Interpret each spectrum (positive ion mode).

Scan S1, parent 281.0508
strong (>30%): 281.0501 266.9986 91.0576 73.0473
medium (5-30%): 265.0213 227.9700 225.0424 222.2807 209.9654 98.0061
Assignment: Reads as siloxane background ion. Elutes at 24 s.

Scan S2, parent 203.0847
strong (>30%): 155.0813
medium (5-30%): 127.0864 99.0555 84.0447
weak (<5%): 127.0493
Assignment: Likely formula C8H14N2O2S ([M+H]+, ion C8H15N2O2S+). Elutes at 25 s.
Peak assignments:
  84.0447 = C4H6NO+ loss of C4H9NOS
  99.0555 = C4H7N2O+ loss of C4H8OS
  127.0864 = C6H11N2O+ loss of C2H4OS
  155.0813 = C7H11N2O2+ loss of CH4S
Structure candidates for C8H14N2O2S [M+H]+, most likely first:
  3-methyl-6-(2-methylsulfanylethyl)piperazine-2,5-dione, CSCCC1NC(=O)C(C)NC1=O (in silico) 16%
  other 84%

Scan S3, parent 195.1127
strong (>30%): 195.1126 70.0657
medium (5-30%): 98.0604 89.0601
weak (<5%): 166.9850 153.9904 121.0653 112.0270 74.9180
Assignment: Tentatively O=C1C2CCCN2C(=O)C2CCCN12 or a related isomer (C10H14N2O2, [M+H]+). Class: Carboxylic acids and derivatives. Elutes at 25 s.
Peak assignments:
  70.0657 = C4H8N+ loss of C6H7NO2
  98.0604 = C5H8NO+ loss of C5H7NO
  121.0653 = C8H9O+ loss of C2H6N2O
  195.1126 = C10H15N2O2+ precursor
Structure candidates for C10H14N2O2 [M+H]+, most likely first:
  O=C1C2CCCN2C(=O)C2CCCN12 61%
  C=CCC1NC(=O)C2CCCN2C1=O 4%
  other 35%

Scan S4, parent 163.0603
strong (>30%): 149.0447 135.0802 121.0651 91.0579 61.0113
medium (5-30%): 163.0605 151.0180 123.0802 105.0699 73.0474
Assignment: Likely aluminium adduct ion: AlC5H14NOS+. A better scan would help confirm this. Elutes at 25 s.

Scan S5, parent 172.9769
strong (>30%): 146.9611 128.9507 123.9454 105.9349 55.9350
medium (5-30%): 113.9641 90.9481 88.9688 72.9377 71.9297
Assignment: Reads as inorganic or metal-containing ion. Elutes at 26 s.

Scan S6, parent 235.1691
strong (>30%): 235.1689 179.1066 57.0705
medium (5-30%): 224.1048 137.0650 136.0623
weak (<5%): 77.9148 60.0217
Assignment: Tentatively 3,5-Ditert-butyl-4-hydroxybenzaldehyde, CC(C)(C)c1cc(C=O)cc(C(C)(C)C)c1O or a related isomer (C15H22O2, [M+H]+). Elutes at 27 s.
Peak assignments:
  57.0705 = C4H9+ loss of C11H14O2
  179.1066 = C11H15O2+ loss of C4H8
  235.1689 = C15H23O2+ precursor
Structure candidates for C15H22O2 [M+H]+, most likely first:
  3,5-Ditert-butyl-4-hydroxybenzaldehyde, CC(C)(C)c1cc(C=O)cc(C(C)(C)C)c1O 49%
  3,5-Di-tert-butylsalicylaldehyde, CC(C)(C)c1cc(C=O)c(O)c(C(C)(C)C)c1 8%
  other 43%

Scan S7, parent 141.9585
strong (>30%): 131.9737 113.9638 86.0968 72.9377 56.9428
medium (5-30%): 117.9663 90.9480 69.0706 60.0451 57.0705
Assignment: Reads as inorganic or metal-containing ion. Elutes at 27 s.

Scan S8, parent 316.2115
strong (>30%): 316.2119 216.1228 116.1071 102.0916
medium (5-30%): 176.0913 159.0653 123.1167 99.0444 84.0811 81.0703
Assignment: [M+H]+ of C16H29NO5; best candidate, uncertain: COC(=O)CCC(=O)OCCN1C(C)(C)CC(O)CC1(C)C. Elutes at 27 s.
Peak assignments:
  81.0703 = C6H9+
  84.0811 = C5H10N+
  99.0444 = C5H7O2+
  102.0916 = C5H12NO+
  116.1071 = C6H14NO+
  123.1167 = C9H15+ loss of C7H15NO5
  159.0653 = C7H11O4+ loss of C9H19NO
  176.0913 = C7H14NO4+ loss of C9H16O
  216.1228 = C10H18NO4+ loss of C6H12O
  316.2119 = C16H30NO5+ precursor
Structure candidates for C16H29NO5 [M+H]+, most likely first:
  COC(=O)CCC(=O)OCCN1C(C)(C)CC(O)CC1(C)C 66%
  C=C(CC(=O)OC)OOCCN1C(C)(C)CC(O)CC1(C)C 7%
  COC(=O)CCC(=O)OCCN1C(C)(C)CCC(O)C1(C)C 3%
  other 24%

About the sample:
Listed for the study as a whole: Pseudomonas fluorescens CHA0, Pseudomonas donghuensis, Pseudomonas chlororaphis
Acquired on: Q Exactive HF
Preparation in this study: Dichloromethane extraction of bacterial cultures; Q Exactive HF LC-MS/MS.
Extract: dichloromethane
Project: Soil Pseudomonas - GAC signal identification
